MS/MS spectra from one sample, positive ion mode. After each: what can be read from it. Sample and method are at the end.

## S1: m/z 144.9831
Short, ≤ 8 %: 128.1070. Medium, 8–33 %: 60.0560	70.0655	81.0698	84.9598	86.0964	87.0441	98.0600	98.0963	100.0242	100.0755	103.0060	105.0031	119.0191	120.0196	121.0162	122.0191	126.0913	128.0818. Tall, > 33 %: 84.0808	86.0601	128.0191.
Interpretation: Tentative composition C5H2N2NaS+. Some main peaks are unassigned, so the spectrum may be mixed. Retention 0.3 min.

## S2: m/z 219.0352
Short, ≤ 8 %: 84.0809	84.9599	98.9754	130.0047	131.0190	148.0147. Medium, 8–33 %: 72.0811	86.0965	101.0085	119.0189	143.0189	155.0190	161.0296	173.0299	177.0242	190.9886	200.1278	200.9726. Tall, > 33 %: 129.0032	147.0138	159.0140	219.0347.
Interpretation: Losses from the precursor: C2H2O to 177.0242, C2H4O2 to 159.0140, CH2O2 + H2O to 155.0190. Retention 0.3 min.

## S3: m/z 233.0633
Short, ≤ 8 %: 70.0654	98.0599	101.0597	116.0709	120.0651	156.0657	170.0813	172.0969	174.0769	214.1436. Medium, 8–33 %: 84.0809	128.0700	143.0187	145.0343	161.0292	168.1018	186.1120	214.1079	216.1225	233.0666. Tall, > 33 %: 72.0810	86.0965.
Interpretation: Low-mass fragments fit 156.0657 C7H10NO3+, 101.0597 C5H9O2+, 98.0599 C5H8NO+, 70.0654 C4H8N+. Retention 0.3 min.

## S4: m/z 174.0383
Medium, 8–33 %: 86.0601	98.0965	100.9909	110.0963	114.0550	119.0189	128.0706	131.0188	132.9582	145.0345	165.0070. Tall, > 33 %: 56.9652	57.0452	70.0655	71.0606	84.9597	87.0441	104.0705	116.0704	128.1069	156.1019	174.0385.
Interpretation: Low-mass fragments fit 114.0550 C5H8NO2+, 87.0441 C4H7O2+, 86.0601 C4H8NO+, 70.0655 C4H8N+. Retention 0.4 min.

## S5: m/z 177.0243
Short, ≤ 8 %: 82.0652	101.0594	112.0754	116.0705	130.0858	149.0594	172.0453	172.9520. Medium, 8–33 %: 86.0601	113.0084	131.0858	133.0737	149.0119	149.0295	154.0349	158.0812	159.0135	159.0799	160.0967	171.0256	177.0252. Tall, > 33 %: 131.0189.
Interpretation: Losses from the precursor: H2O to 159.0135, CO to 149.0295, CH2O2 to 131.0189. Retention 0.4 min.

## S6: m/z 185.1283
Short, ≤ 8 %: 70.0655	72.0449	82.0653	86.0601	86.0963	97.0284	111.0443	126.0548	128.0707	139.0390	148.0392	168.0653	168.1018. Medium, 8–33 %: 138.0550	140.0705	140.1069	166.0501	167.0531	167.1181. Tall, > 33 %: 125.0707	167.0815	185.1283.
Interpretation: C9H17N2O2+; most likely C9H16N2O2 as [M+H]+. No structure assigned. Retention 0.4 min.
Peaks: 185.1283: precursor | 168.1018: C9H14NO2+ | 167.1181: C9H15N2O+ | 140.1069: C8H14NO+ | 140.0705: C7H10NO2+ | 128.0707: C6H10NO2+ | 126.0548: C6H8NO2+ | 125.0707: C6H9N2O+ | 111.0443: C6H7O2+ | 97.0284: C5H5O2+ | 86.0963: C5H12N+ | 86.0601: C4H8NO+ | 82.0653: C5H8N+ | 72.0449: C3H6NO+ | 70.0655: C4H8N+

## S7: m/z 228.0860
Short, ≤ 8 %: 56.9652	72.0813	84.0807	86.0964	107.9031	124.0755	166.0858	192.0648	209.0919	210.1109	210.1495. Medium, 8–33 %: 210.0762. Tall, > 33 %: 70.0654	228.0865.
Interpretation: C10H14NO5+; most likely C10H13NO5 as [M+H]+. No structure assigned. A better scan would help confirm this. Retention 0.5 min.
Peaks: 228.0865: precursor | 210.0762: C10H12NO4+ | 192.0648: C10H10NO3+ | 166.0858: C9H12NO2+ | 124.0755: C7H10NO+ | 84.0807: C5H10N+ | 72.0813: C4H10N+ | 70.0654: C4H8N+

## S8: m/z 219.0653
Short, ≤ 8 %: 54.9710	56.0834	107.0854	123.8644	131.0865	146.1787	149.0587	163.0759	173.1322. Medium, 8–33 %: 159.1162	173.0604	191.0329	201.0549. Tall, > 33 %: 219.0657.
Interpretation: Ion formula C12H11O4+; adduct and structure open. Retention 2.8 min.

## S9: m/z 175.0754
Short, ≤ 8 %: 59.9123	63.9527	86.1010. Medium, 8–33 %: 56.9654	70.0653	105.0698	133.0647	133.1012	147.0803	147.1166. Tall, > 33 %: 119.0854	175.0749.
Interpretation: Losses from the precursor: CO to 147.0803, C2H2O to 133.0647. Low-mass fragments fit 119.0854 C9H11+, 105.0698 C8H9+, 70.0653 C4H8N+. Retention 2.8 min.

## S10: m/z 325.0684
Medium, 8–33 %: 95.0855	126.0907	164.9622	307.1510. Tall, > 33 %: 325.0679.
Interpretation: Tentative composition C16H14NaO6+. A better scan would help confirm this. Retention 2.9 min.

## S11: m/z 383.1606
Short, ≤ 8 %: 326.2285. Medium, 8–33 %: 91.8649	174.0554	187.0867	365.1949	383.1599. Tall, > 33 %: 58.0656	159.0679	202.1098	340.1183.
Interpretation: Tentative formulas, best first: C21H23N2O5+ 0.52. The first would be C21H22N2O5 as [M+H]+. Assuming C21H23N2O5+: fragments: 340.1183 C19H18NO5+, 187.0867 C11H11N2O+, 174.0554 C10H8NO2+, 58.0656 C3H8N+. Retention 3.3 min.

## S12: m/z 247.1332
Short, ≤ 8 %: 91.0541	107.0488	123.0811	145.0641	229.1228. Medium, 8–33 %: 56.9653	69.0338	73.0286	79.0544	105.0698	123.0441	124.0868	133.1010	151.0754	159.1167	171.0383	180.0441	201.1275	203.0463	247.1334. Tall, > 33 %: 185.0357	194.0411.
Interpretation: Tentative composition C15H19O3+. Some main peaks are unassigned, so the spectrum may be mixed. Retention 3.4 min.

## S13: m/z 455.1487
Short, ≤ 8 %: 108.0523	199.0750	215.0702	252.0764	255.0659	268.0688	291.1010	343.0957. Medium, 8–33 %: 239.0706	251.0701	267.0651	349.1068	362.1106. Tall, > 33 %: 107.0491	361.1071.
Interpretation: C28H23O6+; most likely C28H22O6 as [M+H]+. No structure assigned. Retention 3.4 min.
Chance of each structure for C28H22O6 [M+H]+: Ampelopsin F, Oc1ccc(C2c3c(O)cc(O)cc3C3c4c(O)cc(O)cc4C2C3c2ccc(O)cc2)cc1: 12% | Oc1ccc(CC2=C(c3cc(O)cc(O)c3)C(c3ccc(O)cc3)c3c(O)cc(O)cc32)cc1: 7% | Pallidol, Oc1ccc(C2c3c(O)cc(O)cc3C3C(c4ccc(O)cc4)c4c(O)cc(O)cc4C23)cc1: 4% | Ampelopsin D, Oc1ccc(C=C2c3cc(O)cc(O)c3C(c3cc(O)cc(O)c3)C2c2ccc(O)cc2)cc1: 3% | none of these: 74%
Peaks: 361.1071: C22H17O5+ | 349.1068: C21H17O5+ | 267.0651: C16H11O4+ | 255.0659: C15H11O4+ | 251.0701: C16H11O3+ | 239.0706: C15H11O3+ | 199.0750: C13H11O2+ | 107.0491: C7H7O+

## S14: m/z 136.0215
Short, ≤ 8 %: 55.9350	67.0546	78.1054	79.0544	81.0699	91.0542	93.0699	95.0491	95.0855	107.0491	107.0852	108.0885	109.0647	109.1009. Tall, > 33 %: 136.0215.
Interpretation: Tentative composition C7H6NS+. Retention 3.5 min.

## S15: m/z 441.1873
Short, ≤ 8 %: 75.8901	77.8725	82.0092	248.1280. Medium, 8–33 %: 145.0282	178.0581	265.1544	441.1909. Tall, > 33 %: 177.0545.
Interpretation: Losses from the precursor: C6H8O6 to 265.1544. Tentative formulas, best first: C20H29N2O9+ 0.15. Retention 3.7 min.

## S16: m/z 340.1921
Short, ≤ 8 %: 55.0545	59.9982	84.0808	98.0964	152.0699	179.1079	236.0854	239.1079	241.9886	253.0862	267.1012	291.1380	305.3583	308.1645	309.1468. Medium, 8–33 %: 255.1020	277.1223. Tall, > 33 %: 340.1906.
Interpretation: Low-mass fragments fit 98.0964 C6H12N+, 84.0808 C5H10N+, 55.0545 C4H7+. Retention 3.7 min.

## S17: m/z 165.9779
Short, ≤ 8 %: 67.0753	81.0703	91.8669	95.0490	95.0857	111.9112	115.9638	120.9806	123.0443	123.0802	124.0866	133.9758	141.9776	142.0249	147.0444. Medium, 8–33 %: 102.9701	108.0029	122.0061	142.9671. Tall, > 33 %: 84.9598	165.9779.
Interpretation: Reads as inorganic or metal-containing ion. Retention 3.8 min.

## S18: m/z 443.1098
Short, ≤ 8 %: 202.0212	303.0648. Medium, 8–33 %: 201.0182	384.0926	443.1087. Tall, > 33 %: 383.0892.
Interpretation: Tentative composition C24H20NaO7+. This ion alone may not settle the call. Retention 5.3 min.
Peaks: 443.1087: precursor | 383.0892: C22H16NaO5+ | 303.0648: C19H11O4+

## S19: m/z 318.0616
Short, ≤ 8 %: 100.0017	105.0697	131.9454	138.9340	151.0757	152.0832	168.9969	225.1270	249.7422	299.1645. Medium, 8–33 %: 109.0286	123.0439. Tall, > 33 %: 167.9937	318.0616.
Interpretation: Tentative composition C16H16NO2S2+. Retention 5.6 min.
Peaks: 318.0616: precursor | 167.9937: C7H6NS2+ | 151.0757: C9H11O2+ | 123.0439: C7H7O2+ | 109.0286: C6H5O2+

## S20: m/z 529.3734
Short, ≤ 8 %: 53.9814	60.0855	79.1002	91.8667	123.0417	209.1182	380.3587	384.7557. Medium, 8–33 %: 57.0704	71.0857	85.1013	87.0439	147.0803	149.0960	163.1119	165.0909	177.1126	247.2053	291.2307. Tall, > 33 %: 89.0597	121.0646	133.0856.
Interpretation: [M+H]+ of C29H52O8; a weak lead is CCCCCCCCCc1ccc(OCCOCCOCCOCCOCCOCCOCCO)cc1 or something close to it. Retention 6.9 min.
Chance of each structure for C29H52O8 [M+H]+: CCCCCCCCCc1ccc(OCCOCCOCCOCCOCCOCCOCCO)cc1: 43% | CCCCCCC(C)(C)c1ccc(OCCOCCOCCOCCOCCOCCOCCO)cc1: 5% | CCCCCCCCCc1ccccc1OCCOCCOCCOCCOCCOCCOCCO: 3% | none of these: 49%
Peaks: 247.2053: C17H27O+ | 209.1182: C12H17O3+ | 165.0909: C10H13O2+ | 163.1119: C11H15O+ | 149.0960: C10H13O+ | 147.0803: C10H11O+ | 121.0646: C8H9O+ | 87.0439: C4H7O2+ | 85.1013: C6H13+ | 71.0857: C5H11+ | 57.0704: C4H9+

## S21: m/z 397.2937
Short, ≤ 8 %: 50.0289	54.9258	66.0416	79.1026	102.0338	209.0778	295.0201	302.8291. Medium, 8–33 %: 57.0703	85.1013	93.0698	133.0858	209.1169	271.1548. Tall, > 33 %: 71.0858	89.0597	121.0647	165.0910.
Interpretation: [M+H]+ of C23H40O5; a weak lead is nonoxynol 4, CCCCCCCCCc1ccc(OCCOCCOCCOCCO)cc1 or something close to it. Retention 6.9 min.
Chance of each structure for C23H40O5 [M+H]+: CCCCCCC(C)(C)c1ccc(OCCOCCOCCOCCO)cc1: 17% | nonoxynol 4, CCCCCCCCCc1ccc(OCCOCCOCCOCCO)cc1: 15% | none of these: 68%
Peaks: 271.1548: C14H23O5+ | 209.1169: C12H17O3+ | 165.0910: C10H13O2+ | 121.0647: C8H9O+ | 93.0698: C7H9+ | 85.1013: C6H13+ | 71.0858: C5H11+ | 57.0703: C4H9+

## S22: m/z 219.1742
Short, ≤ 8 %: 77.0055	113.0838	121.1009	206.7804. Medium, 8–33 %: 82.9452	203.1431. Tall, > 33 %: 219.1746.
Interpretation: C15H23O+; most likely C15H22O as [M+H]+. No structure assigned. Retention 7.1 min.

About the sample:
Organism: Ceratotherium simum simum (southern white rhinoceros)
Instrument: Q Exactive
Health: healthy
Extract: methanol-water (1:1)
Material: feces
Method: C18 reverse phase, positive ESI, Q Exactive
Sex: male
Title: SD Zoo - Rhino fecal samples 2019
